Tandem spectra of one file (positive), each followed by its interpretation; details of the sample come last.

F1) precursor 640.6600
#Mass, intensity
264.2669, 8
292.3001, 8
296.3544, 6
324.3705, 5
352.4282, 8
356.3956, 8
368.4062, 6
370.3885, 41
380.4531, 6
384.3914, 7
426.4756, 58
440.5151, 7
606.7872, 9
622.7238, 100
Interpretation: Tentative composition C41H86NO3+. This scan alone may not settle the call. Much of the strong signal is not assigned to this ion. It comes off at 3946 s.

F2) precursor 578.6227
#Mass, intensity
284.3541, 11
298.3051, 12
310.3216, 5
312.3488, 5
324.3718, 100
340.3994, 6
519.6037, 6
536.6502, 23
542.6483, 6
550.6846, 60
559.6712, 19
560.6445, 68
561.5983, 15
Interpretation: Tentative composition C39H80NO+. It comes off at 3946 s.

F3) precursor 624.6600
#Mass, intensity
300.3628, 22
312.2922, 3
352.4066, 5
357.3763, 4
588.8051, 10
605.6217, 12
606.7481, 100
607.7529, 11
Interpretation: Likely inorganic or metal-containing ion. (p = 0.65). It comes off at 3947 s.

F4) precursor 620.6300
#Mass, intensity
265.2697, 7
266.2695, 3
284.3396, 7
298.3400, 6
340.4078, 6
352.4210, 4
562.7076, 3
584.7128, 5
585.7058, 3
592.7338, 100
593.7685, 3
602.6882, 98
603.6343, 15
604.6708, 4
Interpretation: Likely inorganic or metal-containing ion. (p = 0.65). It comes off at 3947 s.

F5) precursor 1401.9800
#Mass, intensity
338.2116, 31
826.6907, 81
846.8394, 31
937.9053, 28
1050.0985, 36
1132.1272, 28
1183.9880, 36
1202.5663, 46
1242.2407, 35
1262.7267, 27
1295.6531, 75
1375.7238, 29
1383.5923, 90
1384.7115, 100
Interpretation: Tentative composition C77H143O17P2+. This ion alone may not settle the call. Much of the strong signal is not assigned to this ion. It comes off at 3950 s.

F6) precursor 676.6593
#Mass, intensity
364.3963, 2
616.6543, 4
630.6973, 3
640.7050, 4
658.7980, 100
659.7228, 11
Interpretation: Likely inorganic or metal-containing ion. (p = 0.65). It comes off at 3951 s.

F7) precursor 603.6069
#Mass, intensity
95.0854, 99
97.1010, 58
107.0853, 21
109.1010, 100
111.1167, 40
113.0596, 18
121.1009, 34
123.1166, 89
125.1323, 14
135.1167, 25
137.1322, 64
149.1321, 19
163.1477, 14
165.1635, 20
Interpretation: Formula candidates: C41H79O2+, score 0.89. Under C41H79O2+: assigned ions: 165.1635 C12H21+, 163.1477 C12H19+, 149.1321 C11H17+, 137.1322 C10H17+, 135.1167 C10H15+, 125.1323 C9H17+, 123.1166 C9H15+, 121.1009 C9H13+, 113.0596 C6H9O2+, 111.1167 C8H15+, 109.1010 C8H13+, 107.0853 C8H11+, 97.1010 C7H13+, 95.0854 C7H11+. It comes off at 3951 s.

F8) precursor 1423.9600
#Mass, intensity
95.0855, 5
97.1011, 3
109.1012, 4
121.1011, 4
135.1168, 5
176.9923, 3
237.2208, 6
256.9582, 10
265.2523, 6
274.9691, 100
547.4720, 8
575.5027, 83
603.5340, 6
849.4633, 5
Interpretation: A weak lead: CL 68:4, C77H142O17P2, [M+Na]+. (p = 0.53). It comes off at 3952 s.
Peaks: 95.0855 = C7H11+ | 121.1011 = C9H13+ | 135.1168 = C10H15+ | 237.2208 = C16H29O+ | 256.9582 = C3H8NaO8P2+ | 265.2523 = C18H33O+ | 274.9691 = C3H10NaO9P2+

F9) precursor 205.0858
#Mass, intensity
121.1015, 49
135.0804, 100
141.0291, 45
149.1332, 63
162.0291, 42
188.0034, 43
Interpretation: Tentative composition C12H13O3+. It comes off at 3968 s.

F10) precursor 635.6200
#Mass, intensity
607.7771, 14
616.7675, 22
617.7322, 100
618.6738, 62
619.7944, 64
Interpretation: Likely inorganic or metal-containing ion. (p = 0.65). It comes off at 3974 s.

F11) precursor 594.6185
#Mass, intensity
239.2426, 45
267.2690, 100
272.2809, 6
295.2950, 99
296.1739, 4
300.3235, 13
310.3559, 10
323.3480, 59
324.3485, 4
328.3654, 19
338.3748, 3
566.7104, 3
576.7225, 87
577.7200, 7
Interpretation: Tentative composition C39H80NO2+. Much of the strong signal is not assigned to this ion. It comes off at 3985 s.

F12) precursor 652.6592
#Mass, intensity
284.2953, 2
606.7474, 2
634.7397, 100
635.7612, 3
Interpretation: The ion is C42H86NO3+. This scan alone may not settle the call. Much of the strong signal is not assigned to this ion. It comes off at 3986 s.

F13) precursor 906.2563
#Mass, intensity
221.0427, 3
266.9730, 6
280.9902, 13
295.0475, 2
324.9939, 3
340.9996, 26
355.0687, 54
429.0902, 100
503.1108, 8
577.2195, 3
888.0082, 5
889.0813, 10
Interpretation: Likely siloxane background ion. This scan alone may not settle the call. (p = 0.93). It comes off at 3990 s.

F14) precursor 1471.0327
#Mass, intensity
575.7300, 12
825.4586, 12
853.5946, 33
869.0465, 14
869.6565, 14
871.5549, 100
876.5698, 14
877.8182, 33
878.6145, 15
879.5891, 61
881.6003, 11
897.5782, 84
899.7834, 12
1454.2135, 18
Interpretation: Tentative composition C81H150NO17P2+. Much of the strong signal is not assigned to this ion. It comes off at 3990 s.

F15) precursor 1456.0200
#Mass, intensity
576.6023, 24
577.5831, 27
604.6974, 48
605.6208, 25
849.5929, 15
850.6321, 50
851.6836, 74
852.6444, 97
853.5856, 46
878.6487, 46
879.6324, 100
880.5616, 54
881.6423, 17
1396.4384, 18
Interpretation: Tentative composition C81H149O17P2+. This ion alone may not settle the call. Much of the strong signal is not assigned to this ion. It comes off at 4019 s.

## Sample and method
Sample origin: Homo sapiens
MS platform: LTQ Orbitrap Velos
Preparation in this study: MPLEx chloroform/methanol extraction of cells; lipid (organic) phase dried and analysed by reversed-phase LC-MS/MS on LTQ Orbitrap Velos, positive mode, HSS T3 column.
Extract: MPLEx chloroform/methanol, lipid phase
Time: 48 h
Treatment: mock infection
Method: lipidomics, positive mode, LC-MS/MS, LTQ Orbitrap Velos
Material: primary human airway epithelial cells
Data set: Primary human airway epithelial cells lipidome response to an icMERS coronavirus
